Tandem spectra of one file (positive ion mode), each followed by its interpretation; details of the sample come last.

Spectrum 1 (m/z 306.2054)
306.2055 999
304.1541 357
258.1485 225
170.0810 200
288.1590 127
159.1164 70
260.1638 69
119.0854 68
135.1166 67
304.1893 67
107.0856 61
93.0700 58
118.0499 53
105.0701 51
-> Ion formula probably C18H28NO3+. Retention time: 6.3 min.
Peak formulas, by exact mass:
93.0700: C7H9+
105.0701: C8H9+
107.0856: C8H11+
118.0499: C4H8NO3+
119.0854: C9H11+
159.1164: C12H15+
170.0810: C8H12NO3+
258.1485: C16H20NO2+
260.1638: C16H22NO2+
306.2055: C18H28NO3+ (precursor)

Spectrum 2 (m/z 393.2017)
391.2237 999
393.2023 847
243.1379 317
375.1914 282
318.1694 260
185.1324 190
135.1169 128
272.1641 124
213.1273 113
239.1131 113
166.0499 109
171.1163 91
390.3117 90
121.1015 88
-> Precursor loses H2O to 375.1914, C2H5NO2 to 318.1694. By mass alone: 171.1163 C13H15+. No confident formula. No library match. Retention time: 6.3 min.

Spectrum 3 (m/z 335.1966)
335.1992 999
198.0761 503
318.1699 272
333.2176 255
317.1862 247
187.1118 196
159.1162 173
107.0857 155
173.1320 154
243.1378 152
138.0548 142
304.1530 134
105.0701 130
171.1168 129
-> Ion formula probably C18H27N2O4+. Retention time: 6.3 min.
Peak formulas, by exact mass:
105.0701: C8H9+
107.0857: C8H11+
138.0548: C7H8NO2+
159.1162: C12H15+
171.1168: C13H15+
173.1320: C13H17+
187.1118: C13H15O+
198.0761: C9H12NO4+
243.1378: C16H19O2+
304.1530: C17H22NO4+
317.1862: C18H25N2O3+
318.1699: C18H24NO4+
335.1992: C18H27N2O4+ (precursor)
Possible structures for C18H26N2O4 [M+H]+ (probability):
C=C1CCCC2(C)CC3OC(=O)C(CNC4CONC4=O)C3CC12 0.38
other 0.62

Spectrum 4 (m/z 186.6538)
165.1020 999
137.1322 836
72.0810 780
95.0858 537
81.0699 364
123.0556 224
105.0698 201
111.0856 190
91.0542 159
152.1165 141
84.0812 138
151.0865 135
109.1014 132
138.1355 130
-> No confident formula. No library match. Retention time: 6.3 min.

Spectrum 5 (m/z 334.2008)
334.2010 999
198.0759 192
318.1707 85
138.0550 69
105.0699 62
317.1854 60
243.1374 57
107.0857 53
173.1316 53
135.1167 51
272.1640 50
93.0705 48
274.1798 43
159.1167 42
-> C19H28NO4+; most likely C19H27NO4 as [M+H]+. No structure assigned. Retention time: 6.3 min.
Peak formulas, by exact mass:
93.0705: C7H9+
105.0699: C8H9+
107.0857: C8H11+
138.0550: C7H8NO2+
159.1167: C12H15+
173.1316: C13H17+
198.0759: C9H12NO4+
243.1374: C16H19O2+
272.1640: C17H22NO2+
274.1798: C17H24NO2+
318.1707: C18H24NO4+
334.2010: C19H28NO4+ (precursor)

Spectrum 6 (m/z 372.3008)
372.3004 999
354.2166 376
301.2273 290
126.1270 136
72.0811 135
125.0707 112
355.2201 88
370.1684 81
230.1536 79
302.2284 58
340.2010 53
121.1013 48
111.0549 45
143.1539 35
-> By mass alone: 143.1539 C8H19N2+, 126.1270 C8H16N+, 125.0707 C6H9N2O+, 111.0549 C5H7N2O+, 72.0811 C4H10N+. No confident formula. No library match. Retention time: 6.3 min.

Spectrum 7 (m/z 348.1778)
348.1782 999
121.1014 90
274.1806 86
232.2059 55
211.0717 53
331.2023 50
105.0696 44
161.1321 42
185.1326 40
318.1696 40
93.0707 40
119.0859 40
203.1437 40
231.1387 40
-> C17H27NNaO5+; most likely C17H27NO5 as [M+Na]+. No structure assigned. Another ion of the same compound would help confirm this. Retention time: 6.4 min.
Peak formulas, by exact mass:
93.0707: C7H9+
105.0696: C8H9+
119.0859: C9H11+
161.1321: C12H17+
185.1326: C14H17+
203.1437: C14H19O+
231.1387: C15H19O2+
274.1806: C17H24NO2+
348.1782: C17H27NNaO5+ (precursor)

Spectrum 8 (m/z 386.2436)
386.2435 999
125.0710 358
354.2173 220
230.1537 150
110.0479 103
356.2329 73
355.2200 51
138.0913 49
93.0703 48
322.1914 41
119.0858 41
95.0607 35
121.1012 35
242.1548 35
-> Precursor loses CH2O to 356.2329, CH4O to 354.2173. By mass alone: 138.0913 C8H12NO+, 125.0710 C6H9N2O+, 119.0858 C9H11+, 95.0607 C5H7N2+, 93.0703 C7H9+. Tentative formulas, best first: C22H32N3O3+ (92% of fragment height). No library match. Retention time: 6.4 min.

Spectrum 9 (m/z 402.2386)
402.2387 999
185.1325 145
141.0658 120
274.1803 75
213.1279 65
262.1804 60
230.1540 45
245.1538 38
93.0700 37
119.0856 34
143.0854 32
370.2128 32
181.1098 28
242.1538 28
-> Precursor loses CH4O to 370.2128. By mass alone: 143.0854 C11H11+, 141.0658 C6H9N2O2+, 119.0856 C9H11+, 93.0700 C7H9+. Tentative formulas, best first: C22H32N3O4+ (96% of fragment height). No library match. Retention time: 6.4 min.

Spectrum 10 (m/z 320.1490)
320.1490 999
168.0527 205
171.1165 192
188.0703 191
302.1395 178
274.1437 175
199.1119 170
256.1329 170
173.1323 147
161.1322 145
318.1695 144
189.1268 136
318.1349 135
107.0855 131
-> Ion formula probably C17H22NO5+. Retention time: 6.5 min.
Peak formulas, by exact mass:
107.0855: C8H11+
161.1322: C12H17+
171.1165: C13H15+
173.1323: C13H17+
188.0703: C11H10NO2+
189.1268: C13H17O+
199.1119: C14H15O+
256.1329: C16H18NO2+
274.1437: C16H20NO3+
302.1395: C17H20NO4+
320.1490: C17H22NO5+ (precursor)

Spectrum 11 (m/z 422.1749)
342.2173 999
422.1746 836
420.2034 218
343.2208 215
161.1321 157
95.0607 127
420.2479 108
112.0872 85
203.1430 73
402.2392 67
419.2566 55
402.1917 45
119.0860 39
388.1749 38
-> Precursor loses SO3 to 342.2173. By mass alone: 161.1321 C12H17+, 95.0607 C5H7N2+. No confident formula. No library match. Retention time: 6.5 min.

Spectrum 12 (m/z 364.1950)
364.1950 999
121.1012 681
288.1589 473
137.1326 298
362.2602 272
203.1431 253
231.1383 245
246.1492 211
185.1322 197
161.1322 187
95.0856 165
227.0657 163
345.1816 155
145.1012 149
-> By mass alone: 161.1322 C12H17+, 145.1012 C11H13+, 137.1326 C10H17+, 95.0856 C7H11+. Tentative formulas, best first: C20H30NO3S+ (85% of fragment height). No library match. Retention time: 6.5 min.

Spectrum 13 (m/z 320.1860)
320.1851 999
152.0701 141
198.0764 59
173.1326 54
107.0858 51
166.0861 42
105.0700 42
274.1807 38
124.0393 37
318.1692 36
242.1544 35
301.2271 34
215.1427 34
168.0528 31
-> Precursor loses CH2O2 to 274.1807. Tentative formulas, best first: C18H26NO4+ (87% of fragment height). If C18H26NO4+: fragment formulas: 274.1807 C17H24NO2+, 242.1544 C16H20NO+, 215.1427 C15H19O+, 198.0764 C9H12NO4+, 173.1326 C13H17+, 166.0861 C9H12NO2+, 152.0701 C8H10NO2+, 124.0393 C6H6NO2+, 107.0858 C8H11+, 105.0700 C8H9+. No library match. Retention time: 6.5 min.

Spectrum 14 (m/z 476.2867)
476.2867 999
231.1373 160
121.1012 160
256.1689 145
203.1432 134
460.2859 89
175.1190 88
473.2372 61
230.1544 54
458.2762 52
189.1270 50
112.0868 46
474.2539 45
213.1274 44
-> Precursor loses H2O to 458.2762. By mass alone: 112.0868 C5H10N3+. Tentative formulas, best first: C24H38N5O5+ (81% of fragment height). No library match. Retention time: 6.5 min.

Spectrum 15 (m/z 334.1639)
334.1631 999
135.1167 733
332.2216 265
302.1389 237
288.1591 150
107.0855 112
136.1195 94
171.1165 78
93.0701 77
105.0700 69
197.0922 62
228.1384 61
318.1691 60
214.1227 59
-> C18H24NO5+; most likely C18H23NO5 as [M+H]+. No structure assigned. Retention time: 6.5 min.
Peak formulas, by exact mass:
93.0701: C7H9+
105.0700: C8H9+
107.0855: C8H11+
171.1165: C13H15+
214.1227: C14H16NO+
228.1384: C15H18NO+
288.1591: C17H22NO3+
302.1389: C17H20NO4+
334.1631: C18H24NO5+ (precursor)

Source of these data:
Species: Dysidea (sponge)
Preparation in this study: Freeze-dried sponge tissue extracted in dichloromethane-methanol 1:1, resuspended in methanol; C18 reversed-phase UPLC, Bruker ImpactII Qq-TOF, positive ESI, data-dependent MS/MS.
Material: frozen sponge tissue
Setting: Solomon Islands
Method: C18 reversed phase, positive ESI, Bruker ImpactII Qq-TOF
Extract: dichloromethane-methanol (1:1)
Data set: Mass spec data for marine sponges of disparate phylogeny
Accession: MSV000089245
